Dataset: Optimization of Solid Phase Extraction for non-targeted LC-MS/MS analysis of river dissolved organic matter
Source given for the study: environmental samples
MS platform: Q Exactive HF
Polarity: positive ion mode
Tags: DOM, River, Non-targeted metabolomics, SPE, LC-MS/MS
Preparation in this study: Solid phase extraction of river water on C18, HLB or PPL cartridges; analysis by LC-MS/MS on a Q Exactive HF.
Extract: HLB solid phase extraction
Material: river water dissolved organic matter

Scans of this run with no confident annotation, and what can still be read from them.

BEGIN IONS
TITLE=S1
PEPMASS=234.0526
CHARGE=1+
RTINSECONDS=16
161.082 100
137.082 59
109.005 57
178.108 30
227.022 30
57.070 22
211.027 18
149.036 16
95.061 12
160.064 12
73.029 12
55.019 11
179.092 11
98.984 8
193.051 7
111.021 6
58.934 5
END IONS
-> Low-mass fragments fit 73.029 C3H5O2+.

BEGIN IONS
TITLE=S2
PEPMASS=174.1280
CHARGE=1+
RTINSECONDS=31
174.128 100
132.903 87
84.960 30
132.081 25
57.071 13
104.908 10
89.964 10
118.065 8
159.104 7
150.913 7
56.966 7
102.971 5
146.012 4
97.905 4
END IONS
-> Ion formula probably C12H16N+.

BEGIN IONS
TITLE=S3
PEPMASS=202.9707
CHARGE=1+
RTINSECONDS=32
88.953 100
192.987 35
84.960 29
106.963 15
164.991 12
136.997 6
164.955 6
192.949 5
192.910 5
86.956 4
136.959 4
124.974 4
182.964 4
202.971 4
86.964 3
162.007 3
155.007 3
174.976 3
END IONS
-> Likely inorganic or metal-containing ion.

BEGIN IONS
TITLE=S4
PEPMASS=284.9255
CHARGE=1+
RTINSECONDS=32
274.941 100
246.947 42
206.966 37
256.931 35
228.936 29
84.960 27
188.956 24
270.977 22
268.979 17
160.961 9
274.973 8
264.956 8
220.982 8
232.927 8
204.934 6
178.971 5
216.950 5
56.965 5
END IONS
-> Likely inorganic or metal-containing ion.

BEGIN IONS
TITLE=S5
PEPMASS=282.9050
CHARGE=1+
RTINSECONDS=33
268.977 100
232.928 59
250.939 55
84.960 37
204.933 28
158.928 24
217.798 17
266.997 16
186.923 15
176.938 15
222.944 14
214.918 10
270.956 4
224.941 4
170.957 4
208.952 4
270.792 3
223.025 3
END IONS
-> Likely inorganic or metal-containing ion.

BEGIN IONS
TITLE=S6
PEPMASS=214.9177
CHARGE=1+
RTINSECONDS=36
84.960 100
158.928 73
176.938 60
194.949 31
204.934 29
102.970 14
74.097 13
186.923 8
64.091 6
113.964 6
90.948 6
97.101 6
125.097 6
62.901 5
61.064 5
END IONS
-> Likely inorganic or metal-containing ion.

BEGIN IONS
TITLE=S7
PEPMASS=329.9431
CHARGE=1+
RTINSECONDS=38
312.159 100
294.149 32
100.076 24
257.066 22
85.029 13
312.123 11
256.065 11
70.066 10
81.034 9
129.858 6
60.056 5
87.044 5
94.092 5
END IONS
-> Low-mass fragments fit 100.076 C5H10NO+, 87.044 C4H7O2+, 85.029 C4H5O2+, 81.034 C5H5O+.

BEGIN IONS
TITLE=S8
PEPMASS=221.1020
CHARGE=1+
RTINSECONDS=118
103.039 100 C4H7O3+ (C5H10O3 lost)
59.050 67 C3H7O+ (C6H10O5 lost)
91.058 53
87.045 39 C4H7O2+ (C5H10O4 lost)
73.047 37
103.076 36 C5H11O2+ (C4H6O4 lost)
175.076 10
108.081 9
147.080 7
119.086 6
161.060 5
193.085 5
99.044 5 C5H7O2+ (C4H10O4 lost)
107.086 5 C8H11+ (CH6O6 lost)
121.065 4 C8H9O+ (CH8O5 lost)
136.075 4
133.064 4
161.097 4
END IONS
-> C9H17O6+; most likely C9H16O6 as [M+H]+. No structure assigned.

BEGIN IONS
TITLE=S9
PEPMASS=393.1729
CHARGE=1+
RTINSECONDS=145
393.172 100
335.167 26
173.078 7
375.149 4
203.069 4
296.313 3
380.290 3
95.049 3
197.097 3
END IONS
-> Composition C15H30NaO10+; not identified further. This ion alone may not settle the call.

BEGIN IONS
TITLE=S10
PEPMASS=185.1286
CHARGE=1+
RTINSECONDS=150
126.091 100 C7H12NO+ (C2H5NO lost)
83.086 48 C6H11+ (C3H6N2O2 lost)
185.128 20 C9H17N2O2+ (precursor)
55.055 15 C4H7+ (C5H10N2O2 lost)
125.060 11 C7H9O2+ (C2H8N2 lost)
167.071 10
139.075 10 C8H11O2+ (CH6N2 lost)
93.070 8 C7H9+ (C2H8N2O2 lost)
81.071 7 C6H9+ (C3H8N2O2 lost)
157.101 7
129.070 5
111.044 5 C6H7O2+ (C3H10N2 lost)
69.071 5 C5H9+ (C4H8N2O2 lost)
168.101 5 C9H14NO2+ (NH3 lost)
111.060 5
69.034 5 C4H5O+ (C5H12N2O lost)
103.939 5
97.065 4 C6H9O+ (C3H8N2O lost)
END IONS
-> C9H17N2O2+; most likely C9H16N2O2 as [M+H]+. No structure assigned.

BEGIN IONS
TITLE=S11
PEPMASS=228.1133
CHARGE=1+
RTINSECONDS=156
228.113 100 C13H14N3O+ (precursor)
83.061 70 C4H7N2+ (C9H7NO lost)
104.050 57 C7H6N+ (C6H8N2O lost)
159.092 34 C10H11N2+ (C3H3NO lost)
172.063 11 C10H8N2O+•
173.071 10 C10H9N2O+ (C3H5N lost)
145.076 9 C9H9N2+ (C4H5NO lost)
213.089 9 C12H11N3O+•
94.066 9 C6H8N+ (C7H6N2O lost)
185.071 7 C11H9N2O+ (C2H5N lost)
186.079 7 C11H10N2O+•
159.055 7 C9H7N2O+ (C4H7N lost)
96.081 6 C6H10N+ (C7H4N2O lost)
187.086 5 C11H11N2O+ (C2H3N lost)
56.050 5 C3H6N+ (C10H8N2O lost)
226.098 5
119.060 5 C7H7N2+ (C6H7NO lost)
145.089 5
END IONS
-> Composition C13H14N3O+; not identified further.
Ranked candidates for C13H15N3O2 [M+H-H2O]+: 4-Acetamidoantipyrine, CC(=O)Nc1c(C)n(C)n(-c2ccccc2)c1=O: 30% | not listed: 70%

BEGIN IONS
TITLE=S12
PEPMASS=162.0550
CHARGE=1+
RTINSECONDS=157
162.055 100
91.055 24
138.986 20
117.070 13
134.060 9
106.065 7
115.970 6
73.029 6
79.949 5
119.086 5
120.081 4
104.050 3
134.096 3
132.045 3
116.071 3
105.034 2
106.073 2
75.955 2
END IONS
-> Composition C9H8NO2+; not identified further.

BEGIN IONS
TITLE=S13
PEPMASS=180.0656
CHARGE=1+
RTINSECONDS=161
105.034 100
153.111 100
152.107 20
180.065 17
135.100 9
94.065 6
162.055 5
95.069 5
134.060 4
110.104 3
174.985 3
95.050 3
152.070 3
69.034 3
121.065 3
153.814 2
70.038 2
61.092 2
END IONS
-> Composition C9H10NO3+; not identified further.

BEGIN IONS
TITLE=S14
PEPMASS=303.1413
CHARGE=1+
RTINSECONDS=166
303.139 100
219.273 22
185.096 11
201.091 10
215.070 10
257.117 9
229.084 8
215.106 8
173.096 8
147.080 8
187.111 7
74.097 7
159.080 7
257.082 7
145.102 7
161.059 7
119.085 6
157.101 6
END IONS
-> Low-mass fragments fit 173.096 C12H13O+, 157.101 C12H13+, 147.080 C10H11O+, 145.102 C11H13+, 119.085 C9H11+.

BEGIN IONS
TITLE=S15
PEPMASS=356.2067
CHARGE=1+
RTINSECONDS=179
116.107 100 C6H14NO+
74.097 45 C4H12N+
220.813 16
275.092 10
74.060 9 C3H8NO+
72.081 7 C4H10N+
191.070 7 C11H11O3+ (C7H19NO3 lost)
275.129 7
339.105 7
321.097 7
175.077 5
330.226 5
158.949 5
END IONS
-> C18H30NO6+; most likely C18H29NO6 as [M+H]+. No structure assigned.
Ranked candidates for C18H29NO6 [M+H]+: CC(C)NCC(O)COc1ccc(COCCOC(C)C(=O)O)cc1: 18% | not listed: 82%

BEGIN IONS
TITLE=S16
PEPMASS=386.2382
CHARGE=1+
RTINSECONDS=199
89.060 100 C4H9O2+
74.097 75
113.060 47 C6H9O2+
133.086 34 C6H13O3+
87.045 22 C4H7O2+
305.101 14
177.112 14 C8H17O4+
109.065 10 C7H9O+
305.138 10
351.106 10
323.111 9
245.118 9
333.136 8
217.087 8
215.106 8
287.127 8
69.034 7 C4H5O+
261.113 7
END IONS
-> Composition C16H36NO9+; not identified further. Class: Carboxylic acids and derivatives. A better scan would help confirm this.

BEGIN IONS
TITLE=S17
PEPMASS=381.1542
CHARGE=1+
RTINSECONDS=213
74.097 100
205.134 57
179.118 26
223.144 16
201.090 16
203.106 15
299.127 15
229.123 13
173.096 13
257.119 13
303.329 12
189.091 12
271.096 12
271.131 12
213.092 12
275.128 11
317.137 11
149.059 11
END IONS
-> Ion formula probably C19H25O8+. This spectrum alone may not be enough to confirm it.

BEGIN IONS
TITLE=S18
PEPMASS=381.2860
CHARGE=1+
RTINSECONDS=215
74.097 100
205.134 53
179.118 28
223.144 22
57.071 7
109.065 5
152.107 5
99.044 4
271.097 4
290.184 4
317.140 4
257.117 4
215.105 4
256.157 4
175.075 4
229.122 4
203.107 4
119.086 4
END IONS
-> Low-mass fragments fit 152.107 C9H14NO+, 109.065 C7H9O+.

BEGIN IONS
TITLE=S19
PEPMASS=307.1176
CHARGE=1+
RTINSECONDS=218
215.106 100 C14H15O2+ (C2H4O4 lost)
249.122 98
201.091 92 C13H13O2+ (C3H6O4 lost)
187.111 90 C13H15O+ (C3H4O5 lost)
243.101 89 C15H15O3+ (CH2O2 + H2O lost)
261.114 77
173.096 75 C12H13O+ (C4H6O5 lost)
145.101 65 C11H13+ (C5H6O6 lost)
289.111 59
159.117 58 C12H15+ (C4H4O6 lost)
159.081 53 C11H11O+ (C5H8O5 lost)
197.096 53 C14H13O+ (C2H6O5 lost)
187.075 50 C12H11O2+ (C4H8O4 lost)
189.091 48 C12H13O2+ (C4H6O4 lost)
217.096 48
233.118 48 C14H17O3+ (C2H2O3 lost)
205.086 45 C12H13O3+ (C4H6O3 lost)
161.096 44 C11H13O+ (C5H6O5 lost)
END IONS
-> C16H19O6+; most likely C16H18O6 as [M+H]+. No structure assigned.

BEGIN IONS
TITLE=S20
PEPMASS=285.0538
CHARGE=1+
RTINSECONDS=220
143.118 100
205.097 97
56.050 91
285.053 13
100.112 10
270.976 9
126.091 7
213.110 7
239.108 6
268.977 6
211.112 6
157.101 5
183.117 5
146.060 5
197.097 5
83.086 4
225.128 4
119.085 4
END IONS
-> Neutral losses: SO3 to 205.097. Low-mass fragments fit 126.091 C7H12NO+.

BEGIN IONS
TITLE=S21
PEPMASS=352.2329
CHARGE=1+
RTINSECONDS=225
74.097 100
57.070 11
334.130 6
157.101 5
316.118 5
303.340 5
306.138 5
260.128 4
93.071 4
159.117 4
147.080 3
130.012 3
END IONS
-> Low-mass fragments fit 57.070 C4H9+.

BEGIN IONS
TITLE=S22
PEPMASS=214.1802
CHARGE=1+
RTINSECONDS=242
116.071 100 C5H10NO2+ (C7H14 lost)
74.061 15 C3H8NO+ (C9H16O lost)
57.071 12 C4H9+ (C8H15NO2 lost)
186.091 10
214.181 10 C12H24NO2+ (precursor)
71.086 9 C5H11+ (C7H13NO2 lost)
84.045 8 C4H6NO+ (C8H18O lost)
102.055 6 C4H8NO2+ (C8H16 lost)
115.108 2
95.086 2
141.000 2
99.973 2
END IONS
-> [M+H]+ of C12H23NO2; best candidate, uncertain: 1-heptan-2-ylpyrrolidine-2-carboxylic acid, CCCCCC(C)N1CCCC1C(=O)O.
Ranked candidates for C12H23NO2 [M+H]+: 1-heptan-2-ylpyrrolidine-2-carboxylic acid, CCCCCC(C)N1CCCC1C(=O)O: 54% | not listed: 46%

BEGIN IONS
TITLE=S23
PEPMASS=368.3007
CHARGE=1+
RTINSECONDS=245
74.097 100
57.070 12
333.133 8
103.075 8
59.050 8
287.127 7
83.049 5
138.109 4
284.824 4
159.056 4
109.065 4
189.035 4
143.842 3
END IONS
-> Low-mass fragments fit 103.075 C5H11O2+, 83.049 C5H7O+, 59.050 C3H7O+, 57.070 C4H9+.

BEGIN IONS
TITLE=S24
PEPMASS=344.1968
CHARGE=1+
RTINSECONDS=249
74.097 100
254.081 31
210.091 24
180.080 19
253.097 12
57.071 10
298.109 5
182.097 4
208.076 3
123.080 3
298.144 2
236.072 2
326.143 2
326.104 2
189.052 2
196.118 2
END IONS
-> Low-mass fragments fit 74.097 C4H12N+. Ranked ion formulas (unconfirmed): C19H26N3O3+, score 0.34.

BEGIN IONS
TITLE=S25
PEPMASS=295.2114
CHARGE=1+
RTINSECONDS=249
59.050 100 C3H7O+
103.076 33 C5H11O2+ (C9H20O4 lost)
231.101 10
161.096 10 C11H13O+ (C3H18O5 lost)
249.112 10
189.091 9
203.106 9
147.080 7 C10H11O+ (C4H20O5 lost)
119.085 7 C9H11+ (C5H20O6 lost)
175.111 6
185.096 5
133.101 5 C10H13+ (C4H18O6 lost)
109.064 5 C7H9O+ (C7H22O5 lost)
81.070 5 C6H9+
217.085 5
173.096 5
107.086 5 C8H11+ (C6H20O6 lost)
159.080 4
END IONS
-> C14H31O6+; most likely C14H30O6 as [M+H]+. No structure assigned.
